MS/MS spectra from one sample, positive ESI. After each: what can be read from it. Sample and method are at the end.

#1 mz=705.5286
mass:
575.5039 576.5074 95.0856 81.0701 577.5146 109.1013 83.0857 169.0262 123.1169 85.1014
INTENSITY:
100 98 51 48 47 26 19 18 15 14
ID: Tentatively CCCCC=CCC=CCCCCCCCC(=O)OC(COC(=O)CCCCCCCCCCCCCCCC)COP(=O)(O)OC or a related isomer (C38H71O8P, [M+NH4]+). Likely class: Glycerophospholipids. The selected precursor is its M+1 isotope peak. Confidence 0.52. It comes off at 6.1 min.

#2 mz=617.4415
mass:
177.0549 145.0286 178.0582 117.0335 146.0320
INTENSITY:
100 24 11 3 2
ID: Tentatively COc1cc(C=CC(=O)OCC2COC(=O)CCCCCCCCCCCCCCCCCCCCCCCO2)ccc1O or a related isomer (C37H60O7, [M+H]+). Confidence 0.51. It comes off at 6.1 min.
Annotated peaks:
145.0286 C9H5O2+
177.0549 C10H9O3+
Structure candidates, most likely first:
0.32 COc1cc(C=CC(=O)OCC2COC(=O)CCCCCCCCCCCCCCCCCCCCCCCO2)ccc1O as [M+H]+
0.09 COc1cc(C=CC(=O)OCCCCCCCCCCCCCCCCCCCCCCCC(=O)OCC(O)CO)ccc1O as [M+H-H2O]+
0.59 something else

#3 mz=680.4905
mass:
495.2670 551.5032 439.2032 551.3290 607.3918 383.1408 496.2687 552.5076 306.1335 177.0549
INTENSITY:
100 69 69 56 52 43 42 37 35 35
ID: No confident match or formula. It comes off at 6.1 min.

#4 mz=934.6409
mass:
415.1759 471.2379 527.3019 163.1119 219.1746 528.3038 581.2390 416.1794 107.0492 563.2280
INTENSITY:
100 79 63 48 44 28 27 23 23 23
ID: Likely CC(C)(C)c1cc(CCC(=O)OCC(CO)(COC(=O)CCc2cc(C(C)(C)C)c(O)c(C(C)(C)C)c2)COC(=O)CCc2cc(C(C)(C)C)c(O)c(C(C)(C)C)c2)cc(C(C)(C)C)c1O (C56H84O10, [M+NH4]+). Confidence 0.74. It comes off at 6.1 min.
Annotated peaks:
107.0492 C7H7O+ hydroxybenzyl
163.1119 C11H15O+
219.1746 C15H23O+ (piece *Cc1cc(C(C)(C)C)c(O)c(C(C)(C)C)c1)
415.1759 C23H27O7+
471.2379 C27H35O7+
527.3019 C31H43O7+
581.2390 C32H37O10+
Structure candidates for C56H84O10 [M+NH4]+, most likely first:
0.74 CC(C)(C)c1cc(CCC(=O)OCC(CO)(COC(=O)CCc2cc(C(C)(C)C)c(O)c(C(C)(C)C)c2)COC(=O)CCc2cc(C(C)(C)C)c(O)c(C(C)(C)C)c2)cc(C(C)(C)C)c1O
0.26 something else

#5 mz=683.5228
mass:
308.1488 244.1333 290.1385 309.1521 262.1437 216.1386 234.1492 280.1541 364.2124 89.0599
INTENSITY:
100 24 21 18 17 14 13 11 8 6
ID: Tentative composition C38H71N2O8+. Confidence 0.58. It comes off at 6.1 min.
Annotated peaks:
216.1386 C14H18NO+
234.1492 C14H20NO2+
244.1333 C15H18NO2+
262.1437 C15H20NO3+
280.1541 C15H22NO4+
290.1385 C16H20NO4+
308.1488 C16H22NO5+
364.2124 C20H30NO5+

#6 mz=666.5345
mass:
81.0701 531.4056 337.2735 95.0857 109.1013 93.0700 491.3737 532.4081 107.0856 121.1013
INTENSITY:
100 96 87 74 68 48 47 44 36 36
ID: Tentative composition C39H72NO7+. Confidence 0.56. It comes off at 6.1 min.
Annotated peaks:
81.0701 C6H9+
93.0700 C7H9+
95.0857 C7H11+
107.0856 C8H11+
109.1013 C8H13+
121.1013 C9H13+
337.2735 C21H37O3+
491.3737 C30H51O5+

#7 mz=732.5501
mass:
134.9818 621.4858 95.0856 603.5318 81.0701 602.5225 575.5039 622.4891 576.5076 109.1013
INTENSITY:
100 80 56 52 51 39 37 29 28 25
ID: Tentative composition C40H79NO8P+. Confidence 0.76. It comes off at 6.1 min.
Annotated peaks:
81.0701 C6H9+
95.0856 C7H11+
109.1013 C8H13+
575.5039 C37H67O4+
621.4858 C34H70O7P+

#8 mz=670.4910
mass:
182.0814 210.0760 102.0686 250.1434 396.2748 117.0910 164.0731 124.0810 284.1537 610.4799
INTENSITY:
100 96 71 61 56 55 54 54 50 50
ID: By mass alone: 117.0910 C6H13O2+. It comes off at 6.1 min.

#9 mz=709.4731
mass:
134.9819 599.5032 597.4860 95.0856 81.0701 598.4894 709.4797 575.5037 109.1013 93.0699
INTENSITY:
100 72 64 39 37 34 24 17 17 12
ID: By mass alone: 109.1013 C8H13+, 95.0856 C7H11+, 93.0699 C7H9+, 81.0701 C6H9+. It comes off at 6.2 min.

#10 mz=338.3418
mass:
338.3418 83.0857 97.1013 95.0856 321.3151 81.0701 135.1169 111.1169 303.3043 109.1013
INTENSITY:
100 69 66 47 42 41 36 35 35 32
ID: Likely formula C22H43NO ([M+H]+, ion C22H44NO+). Likely class: Fatty Acyls. Confidence 0.98. It comes off at 6.2 min.
Annotated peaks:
81.0701 C6H9+
83.0857 C6H11+
95.0856 C7H11+
97.1013 C7H13+
109.1013 C8H13+
111.1169 C8H15+
135.1169 C10H15+
303.3043 C22H39+ (loss of H2O + NH3)
321.3151 C22H41O+ (loss of NH3)
338.3418 C22H44NO+ (precursor)

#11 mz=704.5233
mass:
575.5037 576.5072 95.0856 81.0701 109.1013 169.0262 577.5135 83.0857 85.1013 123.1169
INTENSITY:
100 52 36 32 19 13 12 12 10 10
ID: Tentatively CCCCC=CCC=CCCCCCCCC(=O)OC(COC(=O)CCCCCCCCCCCCCCCC)COP(=O)(O)OC or a related isomer (C38H71O8P, [M+NH4]+). Likely class: Glycerophospholipids. Confidence 0.52. It comes off at 6.2 min.
Annotated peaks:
81.0701 C6H9+
83.0857 C6H11+
85.1013 C6H13+
95.0856 C7H11+
109.1013 C8H13+
123.1169 C9H15+
169.0262 C4H10O5P+
575.5037 C37H67O4+
Structure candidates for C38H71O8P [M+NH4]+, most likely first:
0.30 CCCCCC=CCC=CCCCCCCCC(=O)OC(COC(=O)CCCCCCCCCCCCCCC)COP(=O)(O)OC
0.04 CCCCC=CCC=CCCCCCCCC(=O)OC(COC(=O)CCCCCCCCCCCCCCCC)COP(=O)(O)OC
0.66 something else

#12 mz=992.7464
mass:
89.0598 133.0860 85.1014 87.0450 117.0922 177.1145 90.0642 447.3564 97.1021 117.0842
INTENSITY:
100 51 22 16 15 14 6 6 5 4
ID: Tentatively CCCCCCCCCCCCCCCCCCOCCOCCOCCOCCOCCOCCOCCOCCOCCOCCOCCOCCOCCOCCOCCOCCO or a related isomer (C50H102O17, [M+NH4]+). Confidence 0.51. It comes off at 6.2 min.
Annotated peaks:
85.1014 C6H13+
87.0450 C4H7O2+
89.0598 C4H9O2+
97.1021 C7H13+
133.0860 C6H13O3+
177.1145 C11H15NO+•
Structure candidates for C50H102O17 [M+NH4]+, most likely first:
0.51 CCCCCCCCCCCCCCCCCCOCCOCCOCCOCCOCCOCCOCCOCCOCCOCCOCCOCCOCCOCCOCCOCCO
0.04 CC(C)CCCCCCCCCCCCCCCOCCOCCOCCOCCOCCOCCOCCOCCOCCOCCOCCOCCOCCOCCOCCOCCO
0.45 something else

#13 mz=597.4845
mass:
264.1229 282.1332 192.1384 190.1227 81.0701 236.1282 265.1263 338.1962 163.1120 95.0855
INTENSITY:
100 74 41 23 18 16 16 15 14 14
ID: By mass alone: 163.1120 C11H15O+, 95.0855 C7H11+, 81.0701 C6H9+. It comes off at 6.2 min.

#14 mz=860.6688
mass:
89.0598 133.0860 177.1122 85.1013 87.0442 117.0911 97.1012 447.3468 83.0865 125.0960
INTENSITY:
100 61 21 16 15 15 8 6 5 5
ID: Tentatively CCCCCCCCCCCCCCCCCCOCCOCCOCCOCCOCCOCCOCCOCCOCCOCCOCCOCCOCCO or a related isomer (C44H90O14, [M+NH4]+). Likely class: Organooxygen compounds. Confidence 0.59. It comes off at 6.2 min.
Annotated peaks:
83.0865 C6H11+
85.1013 C6H13+
87.0442 C4H7O2+
89.0598 C4H9O2+
97.1012 C7H13+
117.0911 C6H13O2+
125.0960 C8H13O+
133.0860 C6H13O3+
177.1122 C8H17O4+
447.3468 C28H47O4+
Structure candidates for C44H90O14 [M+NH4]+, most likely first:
0.59 CCCCCCCCCCCCCCCCCCOCCOCCOCCOCCOCCOCCOCCOCCOCCOCCOCCOCCOCCO
0.41 something else

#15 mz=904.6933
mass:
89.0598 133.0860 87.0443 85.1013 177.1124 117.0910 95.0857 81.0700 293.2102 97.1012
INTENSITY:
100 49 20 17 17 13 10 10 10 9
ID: Likely formula C46H94O15 ([M+NH4]+, ion C46H98NO15+). Likely class: Organooxygen compounds. Confidence 0.85. It comes off at 6.2 min.
Annotated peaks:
81.0700 C6H9+
85.1013 C6H13+
87.0443 C4H7O2+
89.0598 C4H9O2+
95.0857 C7H11+
97.1012 C7H13+
117.0910 C6H13O2+
133.0860 C6H13O3+
177.1124 C8H17O4+
293.2102 C18H29O3+
Structure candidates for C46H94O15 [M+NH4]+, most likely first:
0.48 CCCCCCCCCCCCCCCCCCOCCOCCOCCOCCOCCOCCOCCOCCOCCOCCOCCOCCOCCOCCO
0.52 something else

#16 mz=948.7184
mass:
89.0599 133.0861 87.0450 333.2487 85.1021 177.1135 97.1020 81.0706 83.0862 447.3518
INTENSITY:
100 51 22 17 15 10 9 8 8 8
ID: By mass alone: 133.0861 C6H13O3+, 97.1020 C7H13+, 89.0599 C4H9O2+, 83.0862 C6H11+, 81.0706 C6H9+. Commonly read as 133.0861 (polyethylene glycol unit), 89.0599 (polyethylene glycol unit), though other structures fit. It comes off at 6.2 min.

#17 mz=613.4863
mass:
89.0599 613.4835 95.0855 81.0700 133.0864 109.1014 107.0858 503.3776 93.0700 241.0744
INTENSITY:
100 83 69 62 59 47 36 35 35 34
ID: Tentative composition C39H65O5+. It comes off at 6.2 min.
Annotated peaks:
81.0700 C6H9+
93.0700 C7H9+
95.0855 C7H11+
107.0858 C8H11+
109.1014 C8H13+
613.4835 C39H65O5+ (precursor)

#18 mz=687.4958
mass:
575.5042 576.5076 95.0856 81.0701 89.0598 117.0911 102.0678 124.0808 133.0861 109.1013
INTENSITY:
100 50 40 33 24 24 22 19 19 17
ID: Likely formula C38H71O8P ([M+H]+, ion C38H72O8P+). Likely class: Glycerophospholipids. Confidence 0.85. It comes off at 6.2 min.
Annotated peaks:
81.0701 C6H9+
95.0856 C7H11+
109.1013 C8H13+
117.0911 C6H13O2+
575.5042 C37H67O4+
Structure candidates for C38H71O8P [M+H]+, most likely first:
0.21 CCCCCC=CCC=CCCCCCCCC(=O)OC(COC(=O)CCCCCCCCCCCCCCC)COP(=O)(O)OC
0.05 CCCCCCCC=CCCCCCCCC(=O)OCC(COP(=O)(O)OC)OC(=O)CCCCCCCC=CCCCCCCC
0.74 something else

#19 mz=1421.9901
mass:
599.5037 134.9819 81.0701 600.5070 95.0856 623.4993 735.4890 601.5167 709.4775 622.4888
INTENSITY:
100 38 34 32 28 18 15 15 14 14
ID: Tentative composition C80H143O16P2+. Another ion of the same compound would help confirm this. Much of the strong signal is not assigned to this ion. It comes off at 6.2 min.

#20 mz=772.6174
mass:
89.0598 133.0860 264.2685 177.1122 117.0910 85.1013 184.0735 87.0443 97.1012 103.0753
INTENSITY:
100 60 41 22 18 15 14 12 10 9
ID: Tentative composition C40H86NO12+. A better scan would help confirm this. Confidence 0.68. It comes off at 6.2 min.
Annotated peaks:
85.1013 C6H13+
87.0443 C4H7O2+
89.0598 C4H9O2+
97.1012 C7H13+
103.0753 C5H11O2+
117.0910 C6H13O2+
133.0860 C6H13O3+
177.1122 C8H17O4+
184.0735 C9H12O4+•
264.2685 C18H34N+

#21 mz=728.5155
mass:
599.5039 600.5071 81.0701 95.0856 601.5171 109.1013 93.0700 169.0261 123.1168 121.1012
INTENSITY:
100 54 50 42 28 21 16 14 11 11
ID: Tentative composition C36H74NO13+. The call may need more than this one scan. It comes off at 6.2 min.

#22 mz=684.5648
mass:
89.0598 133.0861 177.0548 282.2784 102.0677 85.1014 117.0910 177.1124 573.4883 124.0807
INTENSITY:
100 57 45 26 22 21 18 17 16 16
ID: By mass alone: 133.0861 C6H13O3+, 117.0910 C6H13O2+, 89.0598 C4H9O2+, 85.1014 C6H13+. Commonly read as 133.0861 (polyethylene glycol unit), 89.0598 (polyethylene glycol unit), though other structures fit. It comes off at 6.2 min.

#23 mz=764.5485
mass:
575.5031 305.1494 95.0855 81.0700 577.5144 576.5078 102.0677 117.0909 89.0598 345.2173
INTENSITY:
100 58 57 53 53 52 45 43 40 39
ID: Tentative composition C40H79NO10P+. A better scan would help confirm this. Confidence 0.61. It comes off at 6.2 min.
Annotated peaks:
81.0700 C6H9+
95.0855 C7H11+
117.0909 C6H13O2+
345.2173 C18H34O4P+
575.5031 C37H67O4+

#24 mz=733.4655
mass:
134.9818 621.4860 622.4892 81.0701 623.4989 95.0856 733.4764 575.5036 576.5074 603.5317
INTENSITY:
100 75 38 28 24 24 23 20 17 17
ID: By mass alone: 95.0856 C7H11+, 81.0701 C6H9+. It comes off at 6.2 min.

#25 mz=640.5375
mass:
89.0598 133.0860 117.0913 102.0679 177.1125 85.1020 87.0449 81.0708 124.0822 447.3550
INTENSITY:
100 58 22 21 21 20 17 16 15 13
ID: Tentative composition C34H74NO9+. Confidence 0.67. It comes off at 6.2 min.
Annotated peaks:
81.0708 C6H9+
85.1020 C6H13+
87.0449 C4H7O2+
117.0913 C6H13O2+
Structure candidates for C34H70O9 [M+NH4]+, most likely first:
0.45 CCCCCCCCCCCCCCCCCCOCCOCCOCCOCCOCCOCCOCCOCCO
0.55 something else

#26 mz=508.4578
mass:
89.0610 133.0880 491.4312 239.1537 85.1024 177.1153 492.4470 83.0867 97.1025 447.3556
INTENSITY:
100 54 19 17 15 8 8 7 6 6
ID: Tentative composition C28H62NO6+. The call may need more than this one scan. It comes off at 6.3 min.

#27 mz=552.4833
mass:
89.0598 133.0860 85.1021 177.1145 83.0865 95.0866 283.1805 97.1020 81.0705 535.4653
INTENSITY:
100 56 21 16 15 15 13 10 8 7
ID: Likely formula C30H62O7 ([M+NH4]+, ion C30H66NO7+). Likely class: Organooxygen compounds. A better scan would help confirm this. Confidence 0.91. It comes off at 6.3 min.
Annotated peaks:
81.0705 C6H9+
83.0865 C6H11+
85.1021 C6H13+
97.1020 C7H13+
Structure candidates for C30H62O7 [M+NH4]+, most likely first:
0.47 CCCCCCCCCCCCOCC(C)OCC(C)OCC(C)OCC(C)OCC(C)OCC(C)O
0.53 something else

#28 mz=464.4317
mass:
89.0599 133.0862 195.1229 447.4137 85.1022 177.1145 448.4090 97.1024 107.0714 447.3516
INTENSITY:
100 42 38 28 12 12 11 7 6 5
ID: Tentatively 2-[2-[2-(2-octadecoxyethoxy)ethoxy]ethoxy]ethanol, CCCCCCCCCCCCCCCCCCOCCOCCOCCOCCO or a related isomer (C26H54O5, [M+NH4]+). Likely class: Organooxygen compounds. Confidence 0.65. It comes off at 6.3 min.
Annotated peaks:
85.1022 C6H13+
195.1229 C8H19O5+
Structure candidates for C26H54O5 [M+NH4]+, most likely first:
0.65 2-[2-[2-(2-octadecoxyethoxy)ethoxy]ethoxy]ethanol, CCCCCCCCCCCCCCCCCCOCCOCCOCCOCCO
0.35 something else

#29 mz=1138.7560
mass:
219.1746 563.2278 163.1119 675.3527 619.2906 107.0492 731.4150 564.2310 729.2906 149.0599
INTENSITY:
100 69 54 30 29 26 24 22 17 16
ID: Tentative composition C69H104NO12+. Confidence 0.55. It comes off at 6.3 min.
Annotated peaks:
107.0492 C7H7O+
149.0599 C9H9O2+
163.1119 C11H15O+
219.1746 C15H23O+
675.3527 C40H51O9+
729.2906 C41H45O12+
731.4150 C44H59O9+
Structure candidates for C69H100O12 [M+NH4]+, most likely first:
0.11 CC(C)(C)c1cc(CCC(=O)OC(OC(=O)CCc2cc(C(C)(C)C)c(O)c(C(C)(C)C)c2)(OC(=O)CCc2cc(C(C)(C)C)c(O)c(C(C)(C)C)c2)OC(=O)CCc2cc(C(C)(C)C)c(O)c(C(C)(C)C)c2)cc(C(C)(C)C)c1O
0.09 CC(C)(C)c1cc(CCC(=O)OCC(COC(=O)CCc2cc(C(C)(C)C)c(O)c(C(C)(C)C)c2)(COC(=O)CCc2cc(C(C)(C)C)c(O)c(C(C)(C)C)c2)COC(=O)CCc2cc(C(C)(C)C)c(O)c(C(C)(C)C)c2)ccc1O
0.80 something else

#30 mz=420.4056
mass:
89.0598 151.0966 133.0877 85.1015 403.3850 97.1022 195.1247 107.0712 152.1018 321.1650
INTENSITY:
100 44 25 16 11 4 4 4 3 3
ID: Tentatively 2-[2-(2-octadecoxyethoxy)ethoxy]ethanol, CCCCCCCCCCCCCCCCCCOCCOCCOCCO or a related isomer (C24H50O4, [M+NH4]+). Likely class: Organooxygen compounds. Confidence 0.65. It comes off at 6.3 min.
Annotated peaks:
85.1015 C6H13+
97.1022 C7H13+
151.0966 C6H15O4+
Structure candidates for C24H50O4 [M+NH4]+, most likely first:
0.65 2-[2-(2-octadecoxyethoxy)ethoxy]ethanol, CCCCCCCCCCCCCCCCCCOCCOCCOCCO
0.03 CC(C)CCCCCCCCCCCCCCCOCCOCCOCCO (in silico)
0.32 something else

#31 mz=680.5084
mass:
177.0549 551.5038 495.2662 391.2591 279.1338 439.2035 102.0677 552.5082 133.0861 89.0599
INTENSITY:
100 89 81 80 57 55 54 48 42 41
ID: Tentative composition C39H70NO8+. A better scan would help confirm this. It comes off at 6.3 min.

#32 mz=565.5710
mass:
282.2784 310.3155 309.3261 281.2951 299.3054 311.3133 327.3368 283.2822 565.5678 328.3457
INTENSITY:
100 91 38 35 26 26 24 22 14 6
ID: Likely N-[2-(hexadecanoylamino)ethyl]octadecanamide, CCCCCCCCCCCCCCCCCC(=O)NCCNC(=O)CCCCCCCCCCCCCCC or a close isomer (C36H72N2O2, [M+H]+). Likely class: Fatty Acyls. Confidence 0.73. It comes off at 6.3 min.
Annotated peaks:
281.2951 C18H37N2+
282.2784 C18H36NO+
299.3054 C18H39N2O+
309.3261 C20H41N2+
327.3368 C20H43N2O+
565.5678 C36H73N2O2+ (precursor)
Structure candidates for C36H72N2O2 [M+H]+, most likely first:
0.73 N-[2-(hexadecanoylamino)ethyl]octadecanamide, CCCCCCCCCCCCCCCCCC(=O)NCCNC(=O)CCCCCCCCCCCCCCC
0.27 something else

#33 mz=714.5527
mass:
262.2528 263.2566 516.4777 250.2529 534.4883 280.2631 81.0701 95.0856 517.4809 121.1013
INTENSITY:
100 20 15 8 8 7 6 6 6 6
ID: Tentatively the lipid HexCer 34:2;O3 (C40H75NO9, [M+H]+). Confidence 0.51. It comes off at 6.3 min.
Annotated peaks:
81.0701 C6H9+
95.0856 C7H11+
121.1013 C9H13+
250.2529 C17H32N+
262.2528 C18H32N+
280.2631 C18H34NO+
516.4777 C34H62NO2+
534.4883 C34H64NO3+

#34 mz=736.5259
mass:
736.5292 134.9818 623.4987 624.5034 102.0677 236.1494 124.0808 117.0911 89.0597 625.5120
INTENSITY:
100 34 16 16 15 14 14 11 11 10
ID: By mass alone: 117.0911 C6H13O2+, 89.0597 C4H9O2+. Commonly read as 89.0597 (polyethylene glycol unit), though other structures fit. It comes off at 6.3 min.

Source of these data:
Species: Zea mays
Mass spectrometer: Q-Exactive
Preparation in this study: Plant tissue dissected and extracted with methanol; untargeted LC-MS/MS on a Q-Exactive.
Extract: methanol
Material: corn plant tissue
Treatment: untreated control
Title: Corn-Bacillus Interaction V
Keywords: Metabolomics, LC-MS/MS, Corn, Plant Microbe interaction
